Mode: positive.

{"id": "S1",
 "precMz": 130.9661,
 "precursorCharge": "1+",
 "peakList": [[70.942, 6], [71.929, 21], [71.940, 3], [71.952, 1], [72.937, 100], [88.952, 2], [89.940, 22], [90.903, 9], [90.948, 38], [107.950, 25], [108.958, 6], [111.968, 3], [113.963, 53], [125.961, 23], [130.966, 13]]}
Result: Reads as inorganic or metal-containing ion. Retention time: 0.0 min.

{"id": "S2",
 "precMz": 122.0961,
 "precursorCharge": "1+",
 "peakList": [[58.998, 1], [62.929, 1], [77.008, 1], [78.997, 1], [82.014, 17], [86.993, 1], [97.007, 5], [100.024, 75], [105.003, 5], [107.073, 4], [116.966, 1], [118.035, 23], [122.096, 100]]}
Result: Tentative composition C8H12N+. Retention time: 0.2 min.

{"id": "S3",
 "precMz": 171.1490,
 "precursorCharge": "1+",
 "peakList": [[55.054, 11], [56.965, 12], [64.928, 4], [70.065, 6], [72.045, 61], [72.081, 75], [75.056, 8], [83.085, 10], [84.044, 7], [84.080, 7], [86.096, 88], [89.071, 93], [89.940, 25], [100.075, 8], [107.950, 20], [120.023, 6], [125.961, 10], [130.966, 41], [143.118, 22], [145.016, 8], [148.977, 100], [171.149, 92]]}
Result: Losses from the precursor: C2H4 to 143.118. Assigned ions: 143.118 C7H15N2O+, 89.071 C3H9N2O+, 86.096 C5H12N+, 72.081 C4H10N+, 72.045 C3H6NO+, 55.054 C4H7+. Likely formula C9H18N2O ([M+H]+, ion C9H19N2O+). Retention time: 0.5 min.

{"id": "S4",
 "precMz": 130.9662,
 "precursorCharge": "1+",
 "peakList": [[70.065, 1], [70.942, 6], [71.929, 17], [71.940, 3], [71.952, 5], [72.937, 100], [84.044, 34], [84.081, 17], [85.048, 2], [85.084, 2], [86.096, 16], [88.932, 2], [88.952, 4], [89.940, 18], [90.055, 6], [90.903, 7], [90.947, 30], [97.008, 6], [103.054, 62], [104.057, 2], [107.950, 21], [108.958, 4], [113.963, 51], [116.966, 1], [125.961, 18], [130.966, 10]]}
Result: Probably not a sample metabolite as such: iron adduct ion, FeC2H5NO2+. Retention time: 0.5 min.

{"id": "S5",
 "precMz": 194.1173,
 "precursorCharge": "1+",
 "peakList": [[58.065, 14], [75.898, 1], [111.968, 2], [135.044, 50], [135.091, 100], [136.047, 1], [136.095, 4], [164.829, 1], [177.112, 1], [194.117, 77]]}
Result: Losses from the precursor: C3H9N to 135.044. Tentative composition C11H16NO2+. Retention time: 0.6 min.

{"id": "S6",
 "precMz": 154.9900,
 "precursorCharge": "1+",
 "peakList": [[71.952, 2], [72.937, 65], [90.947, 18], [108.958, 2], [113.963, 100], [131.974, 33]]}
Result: Reads as inorganic or metal-containing ion. Retention time: 0.6 min.

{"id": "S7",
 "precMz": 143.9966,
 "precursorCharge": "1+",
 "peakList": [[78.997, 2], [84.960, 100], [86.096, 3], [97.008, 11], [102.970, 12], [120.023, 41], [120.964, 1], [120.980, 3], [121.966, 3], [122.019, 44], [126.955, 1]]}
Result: Reads as inorganic or metal-containing ion. A better scan would help confirm this. Retention time: 0.7 min.

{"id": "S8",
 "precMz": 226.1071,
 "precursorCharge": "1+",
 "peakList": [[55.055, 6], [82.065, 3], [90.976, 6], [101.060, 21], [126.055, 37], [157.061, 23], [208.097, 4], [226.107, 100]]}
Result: Losses from the precursor: H2O to 208.097. Tentative composition C11H16NO4+. Retention time: 0.8 min.
Ranked candidates for C11H15NO4 [M+H]+: 5-(3-hydroxy-2-methyl-4-oxo-1-pyridinyl)pentanoic acid, Cc1c(O)c(=O)ccn1CCCCC(=O)O (0.35) | other (0.65)

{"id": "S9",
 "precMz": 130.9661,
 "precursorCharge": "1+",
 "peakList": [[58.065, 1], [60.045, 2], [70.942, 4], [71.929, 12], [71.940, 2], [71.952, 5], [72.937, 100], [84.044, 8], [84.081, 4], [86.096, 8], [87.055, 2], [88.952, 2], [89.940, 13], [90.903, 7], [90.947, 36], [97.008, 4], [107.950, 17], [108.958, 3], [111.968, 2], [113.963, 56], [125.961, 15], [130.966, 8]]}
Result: Reads as inorganic or metal-containing ion. Retention time: 0.8 min.

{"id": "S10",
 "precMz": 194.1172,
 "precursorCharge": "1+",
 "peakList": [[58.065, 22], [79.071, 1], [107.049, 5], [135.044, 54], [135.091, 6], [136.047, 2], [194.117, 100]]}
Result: Losses from the precursor: C3H9N to 135.044. Tentatively (4-carboxyphenyl)methyl-trimethylazanium, C[N+](C)(C)Cc1ccc(C(=O)O)cc1 (C11H16NO2, [M]+). Retention time: 0.8 min.
Ranked candidates for C11H16NO2 [M]+: (4-carboxyphenyl)methyl-trimethylazanium, C[N+](C)(C)Cc1ccc(C(=O)O)cc1 (0.58) | (3-carboxyphenyl)methyl-trimethylazanium, C[N+](C)(C)Cc1cccc(C(=O)O)c1 (0.06) | other (0.36)

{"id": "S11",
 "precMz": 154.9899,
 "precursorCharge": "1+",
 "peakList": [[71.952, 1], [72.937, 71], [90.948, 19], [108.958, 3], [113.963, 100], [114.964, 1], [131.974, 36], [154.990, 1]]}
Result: Reads as inorganic or metal-containing ion. Retention time: 0.8 min.

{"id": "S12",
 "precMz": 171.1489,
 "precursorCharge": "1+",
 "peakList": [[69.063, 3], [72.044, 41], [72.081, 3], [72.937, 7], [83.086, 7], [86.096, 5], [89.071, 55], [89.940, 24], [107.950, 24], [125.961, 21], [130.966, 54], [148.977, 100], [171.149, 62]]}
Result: Tentative composition C9H19N2O+. Some main peaks are unassigned, so the spectrum may be mixed. Retention time: 0.8 min.

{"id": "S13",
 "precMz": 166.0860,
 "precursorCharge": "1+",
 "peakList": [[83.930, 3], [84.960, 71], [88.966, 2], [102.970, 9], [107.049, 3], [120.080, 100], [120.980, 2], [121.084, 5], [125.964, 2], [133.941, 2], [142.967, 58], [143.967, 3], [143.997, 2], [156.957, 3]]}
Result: Losses from the precursor: CH2O2 to 120.080. [M+H]+ of C9H11NO2, probably Phenylalanine, NC(Cc1ccccc1)C(=O)O. Some main peaks are unassigned, so the spectrum may be mixed. Retention time: 0.8 min.

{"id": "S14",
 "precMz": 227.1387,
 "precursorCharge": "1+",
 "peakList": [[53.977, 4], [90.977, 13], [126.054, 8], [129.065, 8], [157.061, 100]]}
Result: Tentatively pentobarbital, CCCC(C)C1(CC)C(=O)NC(=O)NC1=O (C11H18N2O3, [M+H]+). A better scan would help confirm this. Retention time: 0.9 min.
Ranked candidates for C11H18N2O3 [M+H]+: pentobarbital, CCCC(C)C1(CC)C(=O)NC(=O)NC1=O (0.58) | Amobarbital, CCC1(CCC(C)C)C(=O)N=C(O)NC1=O (0.13) | 5-ethyl-5-pentan-3-yl-1,3-diazinane-2,4,6-trione, CCC(CC)C1(CC)C(=O)NC(=O)NC1=O (0.07) | other (0.22)

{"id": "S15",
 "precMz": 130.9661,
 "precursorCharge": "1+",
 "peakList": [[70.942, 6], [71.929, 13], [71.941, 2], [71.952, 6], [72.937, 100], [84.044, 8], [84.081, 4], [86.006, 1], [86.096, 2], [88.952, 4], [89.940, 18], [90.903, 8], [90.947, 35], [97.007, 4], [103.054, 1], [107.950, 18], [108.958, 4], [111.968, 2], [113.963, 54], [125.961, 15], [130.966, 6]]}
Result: Reads as inorganic or metal-containing ion. Retention time: 0.9 min.

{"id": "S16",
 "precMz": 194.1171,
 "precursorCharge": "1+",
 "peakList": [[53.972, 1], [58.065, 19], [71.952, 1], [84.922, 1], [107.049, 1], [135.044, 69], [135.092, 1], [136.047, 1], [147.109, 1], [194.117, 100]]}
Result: Losses from the precursor: C3H9N to 135.044. Peaks explained: 135.044 C8H7O2+, 58.065 C3H8N+. Tentatively (4-carboxyphenyl)methyl-trimethylazanium, C[N+](C)(C)Cc1ccc(C(=O)O)cc1 (C11H16NO2, [M]+). Retention time: 0.9 min.
Ranked candidates for C11H16NO2 [M]+: (4-carboxyphenyl)methyl-trimethylazanium, C[N+](C)(C)Cc1ccc(C(=O)O)cc1 (0.58) | (3-carboxyphenyl)methyl-trimethylazanium, C[N+](C)(C)Cc1cccc(C(=O)O)c1 (0.06) | other (0.36)

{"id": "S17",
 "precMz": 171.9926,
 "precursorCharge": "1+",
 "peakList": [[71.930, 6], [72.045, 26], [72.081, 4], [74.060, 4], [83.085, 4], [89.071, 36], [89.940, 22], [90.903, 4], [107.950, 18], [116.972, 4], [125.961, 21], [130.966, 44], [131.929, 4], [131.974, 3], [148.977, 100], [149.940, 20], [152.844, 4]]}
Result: Reads as inorganic or metal-containing ion. Retention time: 1.0 min.

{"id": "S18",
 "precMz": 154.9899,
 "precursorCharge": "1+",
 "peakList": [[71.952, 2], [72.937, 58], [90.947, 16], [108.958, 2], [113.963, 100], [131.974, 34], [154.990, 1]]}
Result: Reads as inorganic or metal-containing ion. Retention time: 1.1 min.

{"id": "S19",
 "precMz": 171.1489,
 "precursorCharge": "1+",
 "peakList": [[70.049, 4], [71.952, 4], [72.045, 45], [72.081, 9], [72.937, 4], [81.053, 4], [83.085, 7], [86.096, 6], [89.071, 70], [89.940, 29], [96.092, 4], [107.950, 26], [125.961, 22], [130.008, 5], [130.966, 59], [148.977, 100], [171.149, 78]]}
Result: Assigned ions: 89.071 C3H9N2O+, 72.081 C4H10N+, 72.045 C3H6NO+. Tentative composition C9H19N2O+. Some main peaks are unassigned, so the spectrum may be mixed. Retention time: 1.2 min.

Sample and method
Organism or sample type: Rattus norvegicus
Acquired on: Q Exactive
Preparation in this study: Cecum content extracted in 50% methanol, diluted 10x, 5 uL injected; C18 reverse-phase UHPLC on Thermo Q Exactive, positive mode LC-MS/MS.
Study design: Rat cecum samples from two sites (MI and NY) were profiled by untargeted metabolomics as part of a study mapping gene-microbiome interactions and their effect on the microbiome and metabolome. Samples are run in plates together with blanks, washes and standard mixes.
Sample metadata: method: C18 reverse phase, positive mode, Q Exactive; extract: 50% MeOH; material: cecum; setting: site NY
Dataset: CMI - SEED - Cecum Metabolomics
MassIVE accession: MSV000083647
